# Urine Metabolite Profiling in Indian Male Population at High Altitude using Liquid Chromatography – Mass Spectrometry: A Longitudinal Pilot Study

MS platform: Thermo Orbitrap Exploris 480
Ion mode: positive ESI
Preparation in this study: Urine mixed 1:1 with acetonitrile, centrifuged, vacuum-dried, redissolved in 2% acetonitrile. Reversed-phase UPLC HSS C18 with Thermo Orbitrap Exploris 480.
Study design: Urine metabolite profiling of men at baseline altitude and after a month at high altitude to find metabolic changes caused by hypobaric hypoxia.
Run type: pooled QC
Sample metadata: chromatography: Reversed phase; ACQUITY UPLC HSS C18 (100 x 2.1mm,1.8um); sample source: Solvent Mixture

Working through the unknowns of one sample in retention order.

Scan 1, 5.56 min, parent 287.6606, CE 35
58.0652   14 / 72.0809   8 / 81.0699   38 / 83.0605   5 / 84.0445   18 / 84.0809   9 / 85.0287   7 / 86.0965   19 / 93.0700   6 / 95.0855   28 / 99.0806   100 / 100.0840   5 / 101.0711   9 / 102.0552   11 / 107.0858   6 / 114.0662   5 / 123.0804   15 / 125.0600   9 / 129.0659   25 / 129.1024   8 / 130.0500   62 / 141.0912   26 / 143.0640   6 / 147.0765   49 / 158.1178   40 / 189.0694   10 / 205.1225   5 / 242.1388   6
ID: Small ions: 86.0965 C5H12N+, 85.0287 C4H5O2+, 84.0809 C5H10N+, 84.0445 C4H6NO+, 83.0605 C4H7N2+, 81.0699 C6H9+, 72.0809 C4H10N+, 58.0652 C3H8N+. Possible markers: 86.0965 (leucine or isoleucine immonium), 84.0445 (glutamate or glutamine fragment).

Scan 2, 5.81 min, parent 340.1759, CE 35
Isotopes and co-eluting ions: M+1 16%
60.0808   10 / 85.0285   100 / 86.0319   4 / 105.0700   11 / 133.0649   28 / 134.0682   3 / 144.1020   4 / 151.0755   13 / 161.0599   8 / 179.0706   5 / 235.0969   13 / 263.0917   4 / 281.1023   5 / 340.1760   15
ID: A weak lead: CAR 10:4;O2, C17H25NO6, [M+H]+.
Peak formulas, by exact mass: m/z 340.1760 C17H26NO6+ precursor; m/z 281.1023 C14H17O6+ (C3H9N lost); m/z 235.0969 C13H15O4+; m/z 179.0706 C10H11O3+; m/z 161.0599 C10H9O2+; m/z 151.0755 C9H11O2+; m/z 133.0649 C9H9O+; m/z 105.0700 C8H9+; m/z 85.0285 C4H5O2+; m/z 60.0808 C3H10N+

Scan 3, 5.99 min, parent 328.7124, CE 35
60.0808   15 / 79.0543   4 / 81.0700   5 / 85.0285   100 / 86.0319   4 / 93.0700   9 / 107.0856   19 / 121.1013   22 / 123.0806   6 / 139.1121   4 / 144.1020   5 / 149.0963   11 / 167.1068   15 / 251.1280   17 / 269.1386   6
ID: Small ions: 123.0806 C8H11O+, 121.1013 C9H13+, 107.0856 C8H11+, 93.0700 C7H9+, 85.0285 C4H5O2+, 60.0808 C3H10N+. Possible markers: 85.0285 (the acylcarnitine marker).

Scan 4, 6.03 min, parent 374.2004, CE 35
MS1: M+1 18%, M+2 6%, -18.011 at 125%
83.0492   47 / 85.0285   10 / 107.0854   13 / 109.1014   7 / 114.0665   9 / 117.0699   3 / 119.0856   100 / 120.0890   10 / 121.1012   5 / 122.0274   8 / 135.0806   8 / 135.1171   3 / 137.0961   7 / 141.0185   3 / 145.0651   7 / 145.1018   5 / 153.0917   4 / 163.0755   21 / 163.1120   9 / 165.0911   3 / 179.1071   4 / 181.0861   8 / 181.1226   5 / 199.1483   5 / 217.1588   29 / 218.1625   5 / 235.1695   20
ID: Ranked ion formulas (unconfirmed): C18H32NO5S+ (88% of fragment height). Small ions: 163.1120 C11H15O+, 137.0961 C9H13O+, 135.0806 C9H11O+, 121.1012 C9H13+, 119.0856 C9H11+, 114.0665 C4H8N3O+, 109.1014 C8H13+, 107.0854 C8H11+, 85.0285 C4H5O2+, 83.0492 C5H7O+.

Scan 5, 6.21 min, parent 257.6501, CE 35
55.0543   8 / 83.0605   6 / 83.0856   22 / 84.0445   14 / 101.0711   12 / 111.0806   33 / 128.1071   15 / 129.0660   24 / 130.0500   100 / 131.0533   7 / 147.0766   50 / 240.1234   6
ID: Small ions: 55.0543 C4H7+.

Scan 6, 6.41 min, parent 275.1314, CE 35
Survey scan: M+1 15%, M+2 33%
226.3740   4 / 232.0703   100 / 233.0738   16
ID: Ion formula C16H20ClN2+; adduct and structure open. A better scan would help confirm this. Much of the strong signal is not assigned to this ion.

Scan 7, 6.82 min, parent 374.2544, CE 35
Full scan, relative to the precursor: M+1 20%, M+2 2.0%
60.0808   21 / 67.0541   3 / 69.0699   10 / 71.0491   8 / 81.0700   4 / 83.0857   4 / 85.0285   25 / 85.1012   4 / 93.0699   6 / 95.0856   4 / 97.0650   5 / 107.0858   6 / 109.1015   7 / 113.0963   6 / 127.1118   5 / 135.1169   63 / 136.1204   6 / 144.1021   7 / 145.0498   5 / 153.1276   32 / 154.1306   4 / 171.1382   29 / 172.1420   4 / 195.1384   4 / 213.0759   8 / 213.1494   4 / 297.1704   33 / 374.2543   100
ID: Likely formula C19H35NO6 ([M+H]+, ion C19H36NO6+).
Structure candidates for C19H35NO6 [M+H]+, most likely first: CCCCCC(O)C1CCC(CC(=O)OC(CC(=O)[O-])C[N+](C)(C)C)O1 (in silico) 12%; not listed 88%
Peak formulas, by exact mass: m/z 374.2543 C19H36NO6+ precursor; m/z 297.1704 C16H25O5+ (C3H11NO lost); m/z 213.1494 C12H21O3+; m/z 195.1384 C12H19O2+; m/z 171.1382 C10H19O2+; m/z 153.1276 C10H17O+; m/z 145.0498 C6H9O4+; m/z 144.1021 C7H14NO2+; m/z 135.1169 C10H15+; m/z 127.1118 C8H15O+; m/z 113.0963 C7H13O+; m/z 109.1015 C8H13+; m/z 107.0858 C8H11+; m/z 97.0650 C6H9O+; m/z 95.0856 C7H11+; m/z 93.0699 C7H9+; m/z 85.1012 C6H13+; m/z 85.0285 C4H5O2+; m/z 83.0857 C6H11+; m/z 81.0700 C6H9+; m/z 71.0491 C4H7O+; m/z 69.0699 C5H9+; m/z 67.0541 C5H7+; m/z 60.0808 C3H10N+

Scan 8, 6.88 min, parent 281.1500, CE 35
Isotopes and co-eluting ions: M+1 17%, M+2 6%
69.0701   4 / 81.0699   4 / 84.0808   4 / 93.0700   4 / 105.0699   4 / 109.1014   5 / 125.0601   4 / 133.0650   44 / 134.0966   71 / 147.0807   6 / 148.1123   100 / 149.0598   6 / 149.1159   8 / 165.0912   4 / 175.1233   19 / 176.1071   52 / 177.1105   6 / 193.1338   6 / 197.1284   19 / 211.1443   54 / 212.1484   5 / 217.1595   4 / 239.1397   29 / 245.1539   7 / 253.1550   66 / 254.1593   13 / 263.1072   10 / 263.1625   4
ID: Tentative composition C14H21N2O4+.
Peak formulas, by exact mass: m/z 253.1550 C13H21N2O3+ (CO lost); m/z 239.1397 C12H19N2O3+ (C2H2O lost); m/z 211.1443 C11H19N2O2+ (C3H2O2 lost); m/z 197.1284 C10H17N2O2+ (C4H4O2 lost); m/z 193.1338 C11H17N2O+ (C3H4O3 lost); m/z 176.1071 C11H14NO+; m/z 175.1233 C11H15N2+; m/z 149.0598 C9H9O2+; m/z 148.1123 C10H14N+; m/z 147.0807 C10H11O+; m/z 134.0966 C9H12N+; m/z 133.0650 C9H9O+; m/z 109.1014 C8H13+; m/z 105.0699 C8H9+; m/z 93.0700 C7H9+; m/z 84.0808 C5H10N+

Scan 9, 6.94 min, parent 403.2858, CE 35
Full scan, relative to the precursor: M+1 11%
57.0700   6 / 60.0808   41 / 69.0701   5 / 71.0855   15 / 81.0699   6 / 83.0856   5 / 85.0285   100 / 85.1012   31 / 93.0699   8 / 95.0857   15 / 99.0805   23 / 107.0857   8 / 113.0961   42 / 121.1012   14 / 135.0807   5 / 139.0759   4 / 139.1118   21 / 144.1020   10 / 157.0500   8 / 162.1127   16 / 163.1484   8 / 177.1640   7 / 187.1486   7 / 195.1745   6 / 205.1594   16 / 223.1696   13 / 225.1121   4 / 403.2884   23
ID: Small ions: 163.1484 C12H19+, 162.1127 C7H16NO3+, 157.0500 C7H9O4+, 144.1020 C7H14NO2+, 139.1118 C9H15O+, 121.1012 C9H13+, 113.0961 C7H13O+, 107.0857 C8H11+, 99.0805 C6H11O+, 95.0857 C7H11+, 93.0699 C7H9+, 85.1012 C6H13+, 85.0285 C4H5O2+, 83.0856 C6H11+, 81.0699 C6H9+, 71.0855 C5H11+, 60.0808 C3H10N+, 57.0700 C4H9+. Possible markers: 85.0285 (the acylcarnitine marker).

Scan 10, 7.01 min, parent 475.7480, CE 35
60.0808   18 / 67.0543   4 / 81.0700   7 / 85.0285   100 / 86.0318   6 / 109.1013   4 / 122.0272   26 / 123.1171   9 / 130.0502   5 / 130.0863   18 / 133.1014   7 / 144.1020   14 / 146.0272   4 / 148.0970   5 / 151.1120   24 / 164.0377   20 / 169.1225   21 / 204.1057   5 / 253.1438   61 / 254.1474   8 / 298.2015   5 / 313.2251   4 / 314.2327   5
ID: Small ions: 169.1225 C10H17O2+, 151.1120 C10H15O+, 144.1020 C7H14NO2+, 133.1014 C10H13+, 130.0863 C6H12NO2+, 123.1171 C9H15+, 85.0285 C4H5O2+, 81.0700 C6H9+, 60.0808 C3H10N+. Possible markers: 85.0285 (the acylcarnitine marker).

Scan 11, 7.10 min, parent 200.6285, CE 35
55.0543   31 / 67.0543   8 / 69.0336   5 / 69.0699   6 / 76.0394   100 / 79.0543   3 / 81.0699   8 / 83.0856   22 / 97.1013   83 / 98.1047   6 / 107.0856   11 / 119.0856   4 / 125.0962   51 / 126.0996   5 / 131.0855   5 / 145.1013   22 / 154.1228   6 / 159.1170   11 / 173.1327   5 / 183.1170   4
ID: No confident match or formula.

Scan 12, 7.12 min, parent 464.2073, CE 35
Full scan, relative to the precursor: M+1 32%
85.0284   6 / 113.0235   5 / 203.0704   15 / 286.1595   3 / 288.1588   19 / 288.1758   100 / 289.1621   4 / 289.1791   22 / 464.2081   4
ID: Tentative composition C27H30NO6+.
Peak formulas, by exact mass: m/z 464.2081 C27H30NO6+ precursor; m/z 288.1758 C21H22N+; m/z 288.1588 C17H22NO3+; m/z 203.0704 C12H11O3+; m/z 113.0235 C5H5O3+; m/z 85.0284 C4H5O2+

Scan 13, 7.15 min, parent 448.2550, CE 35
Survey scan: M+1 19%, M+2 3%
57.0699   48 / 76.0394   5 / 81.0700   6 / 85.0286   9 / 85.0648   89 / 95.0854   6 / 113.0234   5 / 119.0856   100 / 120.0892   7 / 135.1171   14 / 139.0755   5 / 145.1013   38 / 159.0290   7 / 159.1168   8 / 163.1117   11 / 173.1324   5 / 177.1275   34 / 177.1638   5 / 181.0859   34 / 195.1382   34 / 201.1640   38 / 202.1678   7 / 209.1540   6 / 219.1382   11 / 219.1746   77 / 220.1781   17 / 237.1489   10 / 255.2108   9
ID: Tentative composition C21H38NO9+.
Peak formulas, by exact mass: m/z 255.2108 C19H27+; m/z 237.1489 C14H21O3+; m/z 219.1746 C15H23O+; m/z 219.1382 C14H19O2+; m/z 209.1540 C13H21O2+; m/z 201.1640 C15H21+; m/z 195.1382 C12H19O2+; m/z 181.0859 C10H13O3+; m/z 177.1638 C13H21+; m/z 177.1275 C12H17O+; m/z 173.1324 C13H17+; m/z 163.1117 C11H15O+; m/z 159.1168 C12H15+; m/z 159.0290 C6H7O5+; m/z 145.1013 C11H13+; m/z 139.0755 C8H11O2+; m/z 135.1171 C10H15+; m/z 119.0856 C9H11+; m/z 113.0234 C5H5O3+; m/z 95.0854 C7H11+; m/z 85.0648 C5H9O+; m/z 85.0286 C4H5O2+; m/z 81.0700 C6H9+; m/z 57.0699 C4H9+

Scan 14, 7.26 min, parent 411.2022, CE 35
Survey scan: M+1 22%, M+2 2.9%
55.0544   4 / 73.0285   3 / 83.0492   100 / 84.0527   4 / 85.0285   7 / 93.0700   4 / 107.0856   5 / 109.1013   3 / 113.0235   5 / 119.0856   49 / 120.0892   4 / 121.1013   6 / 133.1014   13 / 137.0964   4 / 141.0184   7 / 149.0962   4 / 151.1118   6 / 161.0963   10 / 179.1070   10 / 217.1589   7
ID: Tentative composition C21H31O8+.
Peak formulas, by exact mass: m/z 217.1589 C15H21O+; m/z 179.1070 C11H15O2+; m/z 161.0963 C11H13O+; m/z 151.1118 C10H15O+; m/z 141.0184 C6H5O4+; m/z 133.1014 C10H13+; m/z 121.1013 C9H13+; m/z 119.0856 C9H11+; m/z 113.0235 C5H5O3+; m/z 107.0856 C8H11+; m/z 85.0285 C4H5O2+; m/z 83.0492 C5H7O+

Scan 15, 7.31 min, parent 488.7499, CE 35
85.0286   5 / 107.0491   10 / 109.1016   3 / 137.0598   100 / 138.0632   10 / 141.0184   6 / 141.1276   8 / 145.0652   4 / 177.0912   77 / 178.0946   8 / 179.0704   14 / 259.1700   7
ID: Small ions: 141.1276 C9H17O+, 141.0184 C6H5O4+, 137.0598 C8H9O2+, 107.0491 C7H7O+.
